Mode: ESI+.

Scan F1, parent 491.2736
strong (>30%): 176.992 [C3H7NaO5P+] 195.003 [C3H9NaO6P+] 251.029 [C6H13NaO7P+] 491.273 [C22H45NaO8P+ precursor]
medium (5-30%): 54.062 64.034 113.016 192.989 399.227 [C19H37NaO5P+ (C3H8O3 lost)]
Result: Tentatively the lipid LPG O-16:1 (C22H45O8P, [M+Na]+). Confidence 0.70. tR 396 s.

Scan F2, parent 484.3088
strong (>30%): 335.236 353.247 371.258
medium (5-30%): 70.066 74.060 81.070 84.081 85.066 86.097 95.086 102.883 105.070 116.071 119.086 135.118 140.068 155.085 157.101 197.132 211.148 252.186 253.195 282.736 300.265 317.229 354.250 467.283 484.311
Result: Tentative formulas, best first: C26H46NO5S+, score 0.90. Assuming C26H46NO5S+: main product ions: 467.283 C26H43O5S+, 371.258 C24H35O3+, 353.247 C24H33O2+, 335.236 C24H31O+, 253.195 C19H25+, 211.148 C16H19+, 197.132 C15H17+, 157.101 C12H13+, 155.085 C12H11+, 135.118 C10H15+, 119.086 C9H11+, 105.070 C8H9+, 95.086 C7H11+, 85.066 C5H9O+, 81.070 C6H9+. Mass differences fit NH3 to 467.283. tR 227 s.

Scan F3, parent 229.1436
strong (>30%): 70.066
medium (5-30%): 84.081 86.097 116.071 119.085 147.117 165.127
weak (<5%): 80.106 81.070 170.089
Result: Tentative formulas, best first: C13H17N4+, score 0.18. Low-mass fragments fit 86.097 C5H12N+, 84.081 C5H10N+, 70.066 C4H8N+. Possible markers: 86.097 (leucine or isoleucine immonium), 70.066 (proline immonium). tR 201 s.

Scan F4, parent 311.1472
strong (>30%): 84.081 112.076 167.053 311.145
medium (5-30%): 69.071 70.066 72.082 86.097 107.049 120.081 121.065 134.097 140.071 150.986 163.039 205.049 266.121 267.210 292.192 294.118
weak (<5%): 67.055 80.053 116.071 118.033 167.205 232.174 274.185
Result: Low-mass fragments fit 134.097 C9H12N+, 121.065 C8H9O+, 120.081 C8H10N+, 116.071 C5H10NO2+, 112.076 C6H10NO+, 107.049 C7H7O+, 86.097 C5H12N+, 84.081 C5H10N+, 72.082 C4H10N+, 70.066 C4H8N+, 69.071 C5H9+, 67.055 C5H7+. Possible markers: 86.097 (leucine or isoleucine immonium), 84.081 (lysine or pipecolate immonium), 70.066 (proline immonium). tR 183 s.

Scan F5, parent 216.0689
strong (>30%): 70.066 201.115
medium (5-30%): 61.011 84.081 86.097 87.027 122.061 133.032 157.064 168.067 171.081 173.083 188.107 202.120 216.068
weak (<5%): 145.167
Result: Low-mass fragments fit 122.061 C7H8NO+, 86.097 C5H12N+, 84.081 C5H10N+, 70.066 C4H8N+. Possible markers: 70.066 (proline immonium). tR 187 s.

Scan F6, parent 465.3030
strong (>30%): 81.071 [C6H9+] 95.086 [C7H11+] 107.086 [C8H11+] 109.102 [C8H13+] 119.086 [C9H11+] 121.102 [C9H13+] 133.101 [C10H13+] 135.117 [C10H15+] 147.117 [C11H15+] 149.133 [C11H17+] 161.132 [C12H17+] 189.164 [C14H21+] 215.180 [C16H23+] 465.304 [C27H45O4S+ precursor]
medium (5-30%): 67.055 [C5H7+] 69.071 [C5H9+] 83.086 [C6H11+] 93.070 [C7H9+] 105.070 [C8H9+] 123.117 [C9H15+] 175.148 [C13H19+] 201.164 [C15H21+] 203.179 [C15H23+] 229.195 [C17H25+] 243.211 [C18H27+] 257.227 [C19H29+] 367.337 [C27H43+ (H2O4S lost)] 383.225 [C21H35O4S+ (C6H10 lost)]
Result: C27H45O4S+; most likely C27H48O6S as [M+H-2H2O]+. No structure assigned. Confidence 0.89. tR 352 s.
Ranked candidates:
- CC(CCCC(C)C1CCC2C3C(O)CC4CC(O)CCC4(C)C3CCC12C)COS(=O)(=O)O as [M+H-2H2O]+ (in silico), p=0.10
- CC(C)=CCCC(C)C1CCC2C3CC=C4CC(OS(=O)(=O)O)CCC4(C)C3CCC12C as [M+H]+, p=0.07
- CC(C)C(CCC(C)C1CCC2C3C(O)CC4CC(O)CCC4(C)C3CCC12C)OS(=O)(=O)O as [M+H-2H2O]+, p=0.05
- something else, p=0.78

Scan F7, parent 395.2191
strong (>30%): 395.220 [C23H32NaO4+ precursor]
medium (5-30%): 69.070 [C5H9+] 95.086 [C7H11+] 107.086 [C8H11+] 122.026 162.138 245.151 [C14H22NaO2+] 251.046
Result: Ion formula probably C23H32NaO4+. Confidence 0.82. tR 383 s.
Ranked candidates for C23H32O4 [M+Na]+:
- C=C(C)C1CCC(C)=CC1c1c(O)cc(CCCCC)c(C(=O)OC)c1O, p=0.11
- CCCCCc1cc2c(c(O)c1C(=O)OC)C1C=C(C)CCC1C(C)(C)O2, p=0.04
- something else, p=0.85

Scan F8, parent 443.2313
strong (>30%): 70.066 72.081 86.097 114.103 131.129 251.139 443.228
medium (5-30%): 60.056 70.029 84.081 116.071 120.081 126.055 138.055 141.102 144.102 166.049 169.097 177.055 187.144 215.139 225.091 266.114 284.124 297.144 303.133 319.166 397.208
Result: Tentative formulas, best first: C20H35N4O5S+, score 0.13. Low-mass fragments fit 169.097 C8H13N2O2+, 144.102 C7H14NO2+, 138.055 C7H8NO2+, 131.129 C5H15N4+, 120.081 C8H10N+, 116.071 C5H10NO2+, 114.103 C5H12N3+, 86.097 C5H12N+, 84.081 C5H10N+, 72.081 C4H10N+, 70.066 C4H8N+, 70.029 C3H4NO+. Possible markers: 120.081 (phenylalanine immonium), 86.097 (leucine or isoleucine immonium), 84.081 (lysine or pipecolate immonium). tR 186 s.

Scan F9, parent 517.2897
strong (>30%): 176.992 [C3H7NaO5P+] 195.003 [C3H9NaO6P+] 251.029 [C6H13NaO7P+] 517.289 [C24H47NaO8P+ precursor]
medium (5-30%): 363.287 [C21H40NaO3+] 425.244
weak (<5%): 67.055 [C5H7+] 68.081 88.086 211.219 211.920 226.162
Result: Tentatively the lipid LPG O-18:2 (C24H47O8P, [M+Na]+). Confidence 0.66. tR 409 s.

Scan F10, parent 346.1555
strong (>30%): 215.081 [C12H11N2O2+]
medium (5-30%): 63.035 70.066 [C4H8N+] 81.962 84.081 [C5H10N+] 86.097 [C5H12N+] 108.016 120.081 [C8H10N+] 124.973 130.065 [C9H8N+] 144.081 [C10H10N+] 145.076 [C9H9N2+] 159.092 [C10H11N2+] 169.076 [C11H9N2+] 179.140 203.082 [C11H11N2O2+] 229.957 283.122 [C20H15N2+ (CH5NO2 lost)] 305.177 338.693 346.155 [C21H20N3O2+ precursor]
weak (<5%): 68.973
Result: Tentatively O=C(O)C1Cc2c([nH]c3ccccc23)C(Cc2c[nH]c3ccccc23)N1 (C21H19N3O2, [M+H]+). Confidence 0.58. tR 219 s.
Ranked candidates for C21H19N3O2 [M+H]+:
- O=C(O)C1Cc2c([nH]c3ccccc23)C(Cc2c[nH]c3ccccc23)N1, p=0.58
- O=C(O)C1Cc2c([nH]c3ccccc23)C(Cc2cc3ccccc3[nH]2)N1, p=0.04
- something else, p=0.38

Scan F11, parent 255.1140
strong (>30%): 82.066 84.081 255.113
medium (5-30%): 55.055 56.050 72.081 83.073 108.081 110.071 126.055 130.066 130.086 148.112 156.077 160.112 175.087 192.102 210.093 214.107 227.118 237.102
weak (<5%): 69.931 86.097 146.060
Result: Mass differences fit CH3NO to 210.093. Low-mass fragments fit 160.112 C11H14N+, 148.112 C10H14N+, 130.066 C9H8N+, 108.081 C7H10N+, 86.097 C5H12N+, 84.081 C5H10N+, 82.066 C5H8N+, 72.081 C4H10N+, 56.050 C3H6N+, 55.055 C4H7+. Possible markers: 84.081 (lysine or pipecolate immonium). tR 192 s.

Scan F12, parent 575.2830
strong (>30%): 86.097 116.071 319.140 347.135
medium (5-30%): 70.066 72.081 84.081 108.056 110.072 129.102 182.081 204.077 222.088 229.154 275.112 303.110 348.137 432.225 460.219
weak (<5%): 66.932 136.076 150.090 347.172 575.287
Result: Low-mass fragments fit 129.102 C6H13N2O+, 116.071 C5H10NO2+, 86.097 C5H12N+, 84.081 C5H10N+, 72.081 C4H10N+, 70.066 C4H8N+. Possible markers: 86.097 (leucine or isoleucine immonium), 84.081 (lysine or pipecolate immonium), 70.066 (proline immonium). tR 180 s.

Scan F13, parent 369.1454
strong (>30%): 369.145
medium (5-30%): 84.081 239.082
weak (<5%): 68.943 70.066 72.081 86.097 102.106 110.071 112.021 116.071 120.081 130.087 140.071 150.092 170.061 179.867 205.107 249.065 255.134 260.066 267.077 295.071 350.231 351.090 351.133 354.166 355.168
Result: Low-mass fragments fit 150.092 C9H12NO+, 130.087 C6H12NO2+, 120.081 C8H10N+, 116.071 C5H10NO2+, 110.071 C5H8N3+, 86.097 C5H12N+, 84.081 C5H10N+, 72.081 C4H10N+, 70.066 C4H8N+. Possible markers: 86.097 (leucine or isoleucine immonium), 84.081 (lysine or pipecolate immonium), 70.066 (proline immonium). tR 192 s.

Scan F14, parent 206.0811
strong (>30%): 146.060 [C9H8NO+ (C2H4O2 lost)]
medium (5-30%): 161.059 [C10H9O2+ (CH3NO lost)] 174.055 [C10H8NO2+ (CH4O lost)] 188.070 [C11H10NO2+ (H2O lost)] 206.081 [C11H12NO3+ precursor]
weak (<5%): 84.081 118.065 119.050 120.081 147.064 187.147
Result: Composition C11H12NO3+; not identified further. A better scan would help confirm this. Confidence 0.98. tR 191 s.

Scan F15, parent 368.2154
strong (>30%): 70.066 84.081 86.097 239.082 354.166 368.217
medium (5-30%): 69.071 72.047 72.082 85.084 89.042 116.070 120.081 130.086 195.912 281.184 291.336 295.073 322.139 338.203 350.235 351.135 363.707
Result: Low-mass fragments fit 130.086 C6H12NO2+, 120.081 C8H10N+, 116.070 C5H10NO2+, 86.097 C5H12N+, 84.081 C5H10N+, 72.082 C4H10N+, 70.066 C4H8N+, 69.071 C5H9+. Possible markers: 120.081 (phenylalanine immonium), 86.097 (leucine or isoleucine immonium), 84.081 (lysine or pipecolate immonium). tR 192 s.

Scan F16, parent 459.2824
strong (>30%): 459.283 [C24H40N2NaO5+ precursor]
medium (5-30%): 70.066 [C4H8N+] 102.017 106.086 [C4H12NO2+] 112.006 162.065 171.117 [C13H15+] 228.047 312.209 [C21H28O2+•]
Result: Ion formula probably C24H40N2NaO5+. Another ion of the same compound would help confirm this. Confidence 0.66. tR 236 s.

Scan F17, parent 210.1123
strong (>30%): 80.050 [C5H6N+] 145.028 164.107 [C10H14NO+ (CH2O2 lost)] 177.055 210.112 [C11H16NO3+ precursor]
medium (5-30%): 67.055 [C5H7+] 82.066 [C5H8N+] 84.081 [C5H10N+] 85.065 [C5H9O+] 94.066 [C6H8N+] 117.034 [C8H5O+ (C3H11NO2 lost)] 130.087 [C6H12NO2+ (C5H4O lost)] 134.096 [C9H12N+ (C2H4O3 lost)] 146.032 148.112 [C10H14N+ (CH2O3 lost)] 149.059 [C9H9O2+ (C2H7NO lost)] 166.123 [C10H16NO+ (CO2 lost)] 167.070 [C9H11O3+ (C2H5N lost)] 178.058
weak (<5%): 55.055 61.895 69.980 81.034 97.994 121.065 [C8H9O+ (C3H7NO2 lost)] 134.086 192.100
Result: C11H16NO3+; most likely C11H15NO3 as [M+H]+. No structure assigned. Confidence 0.75. tR 238 s.

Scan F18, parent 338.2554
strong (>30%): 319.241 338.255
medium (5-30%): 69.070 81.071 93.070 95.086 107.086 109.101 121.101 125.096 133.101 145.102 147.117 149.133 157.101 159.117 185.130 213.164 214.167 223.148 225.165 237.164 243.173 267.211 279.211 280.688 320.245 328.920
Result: Ion formula probably C24H33O+. The selected precursor is its M+1 isotope peak. Confidence 0.61. tR 349 s.

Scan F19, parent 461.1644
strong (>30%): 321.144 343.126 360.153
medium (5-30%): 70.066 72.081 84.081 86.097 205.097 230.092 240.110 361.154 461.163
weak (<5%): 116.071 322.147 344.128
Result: Low-mass fragments fit 86.097 C5H12N+, 84.081 C5H10N+, 72.081 C4H10N+, 70.066 C4H8N+. tR 179 s.

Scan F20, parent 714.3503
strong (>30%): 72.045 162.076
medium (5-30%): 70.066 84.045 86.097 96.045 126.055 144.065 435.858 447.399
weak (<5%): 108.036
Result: Tentative formulas, best first: C35H56NO12S+, score 0.17. Low-mass fragments fit 144.065 C6H10NO3+, 96.045 C5H6NO+, 86.097 C5H12N+, 84.045 C4H6NO+, 72.045 C3H6NO+, 70.066 C4H8N+. tR 248 s.

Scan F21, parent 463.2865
strong (>30%): 463.287 [C27H43O4S+ precursor]
medium (5-30%): 69.071 [C5H9+] 81.070 [C6H9+] 83.086 [C6H11+] 93.070 [C7H9+] 95.086 [C7H11+] 105.070 [C8H9+] 107.086 [C8H11+] 109.101 [C8H13+] 119.086 [C9H11+] 121.101 [C9H13+] 131.086 [C10H11+] 133.101 [C10H13+] 135.117 [C10H15+] 145.101 [C11H13+] 147.118 [C11H15+] 149.132 [C11H17+] 159.117 [C12H15+] 161.132 [C12H17+] 173.132 [C13H17+] 201.164 [C15H21+] 213.163 [C16H21+] 215.180 [C16H23+] 227.180 [C17H23+] 241.194 [C18H25+] 255.211 [C19H27+] 365.321 [C27H41+ (H2O4S lost)] 383.330 [C27H43O+ (SO3 lost)]
Result: C27H43O4S+; most likely C27H46O6S as [M+H-2H2O]+. No structure assigned. Likely class: Steroids and steroid derivatives. Confidence 0.89. tR 314 s.

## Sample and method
Sample origin: Rattus norvegicus
Instrument: Q Exactive
Preparation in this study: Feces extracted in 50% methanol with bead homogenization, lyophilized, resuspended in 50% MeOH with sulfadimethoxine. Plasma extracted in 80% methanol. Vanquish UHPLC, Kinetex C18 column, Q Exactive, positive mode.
This injection: latitude and longitude as deposited: 42.06 N, 87.67 W; treatment: prebiotic diet (GOS and polydextrose); time: time point 1; extract: methanol-water methanol-water (1:1); material: feces; method: C18 reverse phase, positive mode, Q Exactive; strain: Sprague Dawley
Project: ONR Primary - Stool and Plasma
